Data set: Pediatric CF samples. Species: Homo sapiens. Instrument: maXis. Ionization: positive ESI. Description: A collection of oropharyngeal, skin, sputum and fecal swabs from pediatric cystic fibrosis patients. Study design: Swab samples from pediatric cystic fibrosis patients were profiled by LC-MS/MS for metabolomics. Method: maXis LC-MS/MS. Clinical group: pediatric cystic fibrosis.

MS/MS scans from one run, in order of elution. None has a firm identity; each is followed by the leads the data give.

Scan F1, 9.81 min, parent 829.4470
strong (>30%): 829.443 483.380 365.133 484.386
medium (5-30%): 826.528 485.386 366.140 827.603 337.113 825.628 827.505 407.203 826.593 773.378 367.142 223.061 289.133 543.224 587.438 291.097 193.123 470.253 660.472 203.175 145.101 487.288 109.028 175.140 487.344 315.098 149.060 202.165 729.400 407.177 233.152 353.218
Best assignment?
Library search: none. Formula: undetermined. Small ions: 145.101 C11H13+, 109.028 C6H5O2+.

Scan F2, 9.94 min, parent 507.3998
strong (>30%): 223.131 [C11H20NaO3+]
medium (5-30%): 224.131 507.396 [C29H56NaO5+ (precursor)] 505.362 157.125 505.337 207.109 121.100 115.054 [C9H7+] 478.339 473.314
weak (<5%): 140.071 142.839 221.124 225.017 311.293 [C20H39O2+] 445.330 442.319 231.132 247.234 376.201 124.941 461.138 143.104 417.378 162.128
Best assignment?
Likely formula C29H56O5 ([M+Na]+, ion C29H56NaO5+). A better scan would help confirm this. Confidence 0.79.

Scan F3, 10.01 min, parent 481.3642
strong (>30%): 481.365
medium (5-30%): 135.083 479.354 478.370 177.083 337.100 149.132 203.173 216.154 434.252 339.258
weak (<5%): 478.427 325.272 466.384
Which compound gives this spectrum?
Best ion formula, uncertain: C30H50NaO3+. This ion alone may not settle the call.

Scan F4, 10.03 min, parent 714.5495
strong (>30%): 262.253 [C18H32N+]
medium (5-30%): 516.478 [C34H62NO2+] 280.263 [C18H34NO+] 534.489 [C34H64NO3+] 263.254 272.258 [C16H34NO2+] 250.251 227.125 517.479 535.493 696.544 681.495 511.398 [C30H55O6+]
weak (<5%): 415.234 281.260 397.222 518.495 504.469 245.229 264.261 228.127 536.490 189.113 711.543 107.087 147.114 233.224 519.496 152.148 92.063 177.114 125.096 109.101 171.100 153.127 413.283
Which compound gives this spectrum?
Tentatively the lipid HexCer 34:2;O3 (C40H75NO9, [M+H]+). Confidence 0.51.

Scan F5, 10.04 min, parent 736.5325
strong (>30%): 736.532 [C40H75NNaO9+ (precursor)]
medium (5-30%): 422.352 325.195 [C25H25+] 119.086 [C9H11+] 733.544 323.254 [C18H36NaO3+] 734.477 177.115 [C11H15NO+•] 395.364 97.105 323.281 733.461 103.080 138.101 184.890 734.617 620.575 315.193 188.141 [C11H19NNa+] 205.084 163.148 [C12H19+] 301.200 [C16H29O5+] 207.145
weak (<5%): 113.131 633.418 309.131 391.201 411.348 [C25H47O4+] 179.033 [C9H7O4+] 295.101 [C11H19O9+] 221.118 [C13H17O3+] 465.358 [C28H49O5+] 175.144 279.233 448.223 263.236 [C18H31O+]
Annotation?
Tentatively the lipid HexCer 34:2;O3 (C40H75NO9, [M+Na]+). This ion alone may not settle the call. Confidence 0.62.

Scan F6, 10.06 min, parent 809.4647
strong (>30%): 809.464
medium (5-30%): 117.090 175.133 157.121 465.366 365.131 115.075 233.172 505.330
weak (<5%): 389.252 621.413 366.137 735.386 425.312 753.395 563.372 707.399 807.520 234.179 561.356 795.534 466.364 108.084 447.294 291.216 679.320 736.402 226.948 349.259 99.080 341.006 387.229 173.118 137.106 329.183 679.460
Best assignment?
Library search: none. Formula: undetermined. Small ions: 115.075 C6H11O2+, 99.080 C6H11O+.

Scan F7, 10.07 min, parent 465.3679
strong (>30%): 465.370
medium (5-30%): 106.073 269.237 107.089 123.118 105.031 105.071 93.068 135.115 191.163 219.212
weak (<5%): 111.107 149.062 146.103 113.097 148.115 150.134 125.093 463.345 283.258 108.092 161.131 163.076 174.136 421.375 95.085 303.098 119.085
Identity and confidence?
Best ion formula, uncertain: C30H50NaO2+. This ion alone may not settle the call.

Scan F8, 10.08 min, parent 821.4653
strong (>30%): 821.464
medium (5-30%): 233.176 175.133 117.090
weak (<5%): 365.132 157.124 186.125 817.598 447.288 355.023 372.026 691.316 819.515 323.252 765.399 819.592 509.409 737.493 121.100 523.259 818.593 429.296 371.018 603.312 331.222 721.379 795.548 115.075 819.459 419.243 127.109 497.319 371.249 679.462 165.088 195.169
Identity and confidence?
Best ion formula, uncertain: C42H70NaO14+. A better scan would help confirm this.
